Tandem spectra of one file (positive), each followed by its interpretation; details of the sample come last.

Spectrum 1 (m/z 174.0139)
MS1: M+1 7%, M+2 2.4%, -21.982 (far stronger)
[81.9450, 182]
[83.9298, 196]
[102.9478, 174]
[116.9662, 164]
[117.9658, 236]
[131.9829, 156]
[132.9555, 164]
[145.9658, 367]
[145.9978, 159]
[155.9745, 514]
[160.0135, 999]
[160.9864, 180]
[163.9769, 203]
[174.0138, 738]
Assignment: Likely inorganic or metal-containing ion. Confidence 0.80. Retention 1.4 min. Energy setting: 32.

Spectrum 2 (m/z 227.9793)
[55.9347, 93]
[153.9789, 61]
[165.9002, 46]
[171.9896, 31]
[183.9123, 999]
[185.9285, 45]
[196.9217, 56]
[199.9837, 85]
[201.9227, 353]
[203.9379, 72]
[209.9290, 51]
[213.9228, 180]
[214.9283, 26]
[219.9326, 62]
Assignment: Likely inorganic or metal-containing ion. Confidence 0.80. The spectrum may be mixed. Retention 1.4 min. Energy setting: 32.

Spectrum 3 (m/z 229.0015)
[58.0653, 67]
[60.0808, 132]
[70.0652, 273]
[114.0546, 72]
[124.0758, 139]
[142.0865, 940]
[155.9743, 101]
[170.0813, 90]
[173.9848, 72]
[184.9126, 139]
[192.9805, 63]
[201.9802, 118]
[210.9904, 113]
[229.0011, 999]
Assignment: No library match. No confident formula. The spectrum may be mixed. Retention 1.4 min. Energy setting: 32.

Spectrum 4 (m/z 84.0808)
[53.0024, 40]
[55.0547, 33]
[56.0498, 999] C3H6N+ loss of C2H4
[56.9650, 191]
[57.0335, 41]
[67.0539, 38]
[71.9520, 628]
[84.0809, 992] C5H10N+ (precursor)
Assignment: Ion formula C5H10N+; adduct and structure open. A better scan would help confirm this. Confidence 0.97. The spectrum may be mixed. Retention 1.4 min. Energy setting: 32.
Chance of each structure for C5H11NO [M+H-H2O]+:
  N-Butylformamide, CCCCNC=O, p=8%
  Pentanamide, CCCCC(N)=O, p=4%
  N-Isobutylformamide, CC(C)CNC=O, p=3%
  Diethylformamide, CCN(C=O)CC, p=3%
  none of these, p=82%

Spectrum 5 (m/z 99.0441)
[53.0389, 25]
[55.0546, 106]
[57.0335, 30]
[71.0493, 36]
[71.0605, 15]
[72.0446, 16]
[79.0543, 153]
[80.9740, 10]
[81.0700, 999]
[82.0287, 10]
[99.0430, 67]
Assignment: C5H7O2+; most likely C5H6O2 as [M+H]+. No structure assigned. Some main peaks are unassigned, so the spectrum may be mixed. The spectrum may be mixed. Retention 1.5 min. Energy setting: 32.

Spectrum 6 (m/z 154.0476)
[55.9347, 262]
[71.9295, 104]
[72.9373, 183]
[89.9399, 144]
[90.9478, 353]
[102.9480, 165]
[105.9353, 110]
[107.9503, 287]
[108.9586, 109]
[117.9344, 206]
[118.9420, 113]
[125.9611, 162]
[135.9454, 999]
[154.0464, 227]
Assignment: Ion formula C5H9NNaO3+; adduct and structure open. Another ion of the same compound would help confirm this. Some main peaks are unassigned, so the spectrum may be mixed. The spectrum may be mixed. Retention 1.5 min. Energy setting: 32.

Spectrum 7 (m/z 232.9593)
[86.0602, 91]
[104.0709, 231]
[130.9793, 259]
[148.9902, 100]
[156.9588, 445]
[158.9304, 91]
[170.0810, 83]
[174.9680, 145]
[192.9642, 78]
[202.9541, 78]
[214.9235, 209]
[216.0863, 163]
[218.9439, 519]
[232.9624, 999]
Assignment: Likely inorganic or metal-containing ion. Confidence 0.80. The spectrum may be mixed. Retention 1.5 min. Energy setting: 32.

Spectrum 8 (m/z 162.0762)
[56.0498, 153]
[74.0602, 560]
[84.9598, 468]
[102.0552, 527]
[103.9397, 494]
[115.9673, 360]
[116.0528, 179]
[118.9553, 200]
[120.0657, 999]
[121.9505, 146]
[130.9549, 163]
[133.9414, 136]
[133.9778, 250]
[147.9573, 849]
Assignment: C6H12NO4+; most likely C6H11NO4 as [M+H]+. No structure assigned. Some main peaks are unassigned, so the spectrum may be mixed. The spectrum may be mixed. Retention 1.5 min. Energy setting: 32.

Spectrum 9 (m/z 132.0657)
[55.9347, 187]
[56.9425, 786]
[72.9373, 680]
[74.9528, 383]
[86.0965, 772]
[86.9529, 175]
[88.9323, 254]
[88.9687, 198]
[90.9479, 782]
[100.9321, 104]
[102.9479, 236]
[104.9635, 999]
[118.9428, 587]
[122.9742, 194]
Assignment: Likely inorganic or metal-containing ion. Confidence 0.80. The spectrum may be mixed. Retention 1.5 min. Energy setting: 32.

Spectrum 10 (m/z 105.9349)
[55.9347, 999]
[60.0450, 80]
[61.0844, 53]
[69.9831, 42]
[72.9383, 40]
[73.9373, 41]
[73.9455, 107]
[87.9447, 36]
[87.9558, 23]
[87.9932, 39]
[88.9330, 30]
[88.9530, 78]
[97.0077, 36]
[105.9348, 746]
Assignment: Likely inorganic or metal-containing ion. Confidence 0.80. Retention 1.5 min. Energy setting: 32.

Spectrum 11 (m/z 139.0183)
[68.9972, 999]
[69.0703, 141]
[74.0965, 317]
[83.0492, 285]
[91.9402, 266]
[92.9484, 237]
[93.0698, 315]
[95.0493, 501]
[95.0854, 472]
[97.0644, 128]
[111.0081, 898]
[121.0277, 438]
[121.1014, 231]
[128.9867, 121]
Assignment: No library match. No confident formula. The spectrum may be mixed. Retention 1.5 min. Energy setting: 32.

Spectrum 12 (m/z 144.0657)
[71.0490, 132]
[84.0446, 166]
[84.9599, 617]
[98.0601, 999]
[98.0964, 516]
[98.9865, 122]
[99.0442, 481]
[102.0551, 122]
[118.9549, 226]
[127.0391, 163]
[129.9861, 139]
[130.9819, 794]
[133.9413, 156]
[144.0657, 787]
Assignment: Ion formula C6H10NO3+; adduct and structure open. A better scan would help confirm this. The spectrum may be mixed. Retention 1.5 min. Energy setting: 32.

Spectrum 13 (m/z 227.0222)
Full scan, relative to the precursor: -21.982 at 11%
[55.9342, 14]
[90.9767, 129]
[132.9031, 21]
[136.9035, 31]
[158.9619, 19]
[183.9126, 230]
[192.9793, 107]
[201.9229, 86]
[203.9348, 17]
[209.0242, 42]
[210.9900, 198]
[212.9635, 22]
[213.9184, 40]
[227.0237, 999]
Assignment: Likely inorganic or metal-containing ion. Confidence 0.80. Retention 1.5 min. Energy setting: 32.

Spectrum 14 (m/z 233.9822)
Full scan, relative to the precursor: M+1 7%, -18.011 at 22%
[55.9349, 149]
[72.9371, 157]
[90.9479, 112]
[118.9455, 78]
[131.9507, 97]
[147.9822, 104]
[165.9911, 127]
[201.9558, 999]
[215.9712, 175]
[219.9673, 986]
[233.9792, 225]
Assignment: Likely inorganic or metal-containing ion. Confidence 0.80. Retention 1.5 min. Energy setting: 32.

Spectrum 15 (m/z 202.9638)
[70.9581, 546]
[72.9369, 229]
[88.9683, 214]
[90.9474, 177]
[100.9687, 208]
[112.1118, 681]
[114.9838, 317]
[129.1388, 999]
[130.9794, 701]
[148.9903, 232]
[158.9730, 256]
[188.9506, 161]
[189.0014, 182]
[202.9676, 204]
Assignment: Likely inorganic or metal-containing ion. Confidence 0.80. The spectrum may be mixed. Retention 1.5 min. Energy setting: 32.

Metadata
Organism or sample type: Homo sapiens
Mass spectrometer: Thermo Q Exactive HF-X Orbitrap
Preparation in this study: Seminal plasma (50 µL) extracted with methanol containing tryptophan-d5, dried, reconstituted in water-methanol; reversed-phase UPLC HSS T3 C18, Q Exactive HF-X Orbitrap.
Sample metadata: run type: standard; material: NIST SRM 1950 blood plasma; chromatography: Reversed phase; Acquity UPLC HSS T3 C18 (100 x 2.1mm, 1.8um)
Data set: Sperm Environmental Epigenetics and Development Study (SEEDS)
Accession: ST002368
